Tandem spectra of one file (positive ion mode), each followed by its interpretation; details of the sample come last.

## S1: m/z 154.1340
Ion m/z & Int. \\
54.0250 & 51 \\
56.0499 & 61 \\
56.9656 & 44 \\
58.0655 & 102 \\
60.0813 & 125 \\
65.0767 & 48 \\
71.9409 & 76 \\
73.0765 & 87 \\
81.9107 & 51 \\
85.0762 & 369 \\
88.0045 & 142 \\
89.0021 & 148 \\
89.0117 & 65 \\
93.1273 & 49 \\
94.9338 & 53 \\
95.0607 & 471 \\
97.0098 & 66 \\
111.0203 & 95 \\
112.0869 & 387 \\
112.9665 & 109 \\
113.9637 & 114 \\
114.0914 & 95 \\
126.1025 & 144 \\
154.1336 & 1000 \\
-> Likely formula C8H15N3 ([M+H]+, ion C8H16N3+). Confidence 0.86. RT 0.7 min.
Fragment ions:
- 56.0499 C3H6N+ (loss of C5H10N2)
- 58.0655 C3H8N+ (loss of C5H8N2)
- 60.0813 C3H10N+ (loss of C5H6N2)
- 73.0765 C3H9N2+ (loss of C5H7N)
- 85.0762 C4H9N2+ (loss of C4H7N)
- 95.0607 C5H7N2+ (loss of C3H9N)
- 112.0869 C5H10N3+ (loss of C3H6)
- 126.1025 C6H12N3+ (loss of C2H4)
- 154.1336 C8H16N3+ precursor

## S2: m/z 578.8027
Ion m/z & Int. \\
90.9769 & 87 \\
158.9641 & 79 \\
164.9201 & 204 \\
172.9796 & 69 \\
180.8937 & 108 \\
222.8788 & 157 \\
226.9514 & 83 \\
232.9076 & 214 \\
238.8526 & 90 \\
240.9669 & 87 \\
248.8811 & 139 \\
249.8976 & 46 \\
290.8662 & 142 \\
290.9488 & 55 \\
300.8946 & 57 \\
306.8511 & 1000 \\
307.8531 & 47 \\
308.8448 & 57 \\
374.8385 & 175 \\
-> Reads as inorganic or metal-containing ion. Confidence 0.65. RT 0.7 min.

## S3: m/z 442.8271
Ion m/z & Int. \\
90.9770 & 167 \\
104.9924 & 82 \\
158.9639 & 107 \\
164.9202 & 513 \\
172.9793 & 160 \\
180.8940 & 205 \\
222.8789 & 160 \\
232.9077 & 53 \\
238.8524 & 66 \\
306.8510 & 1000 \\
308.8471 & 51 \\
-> Reads as inorganic or metal-containing ion. Confidence 0.80. RT 0.7 min.

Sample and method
Species: Nelumbo nucifera
Instrument: Q Exactive
Study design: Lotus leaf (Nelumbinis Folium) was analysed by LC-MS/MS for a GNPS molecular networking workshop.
Sample metadata: material: leaf; method: Q Exactive
Data set: Workshop molecular network
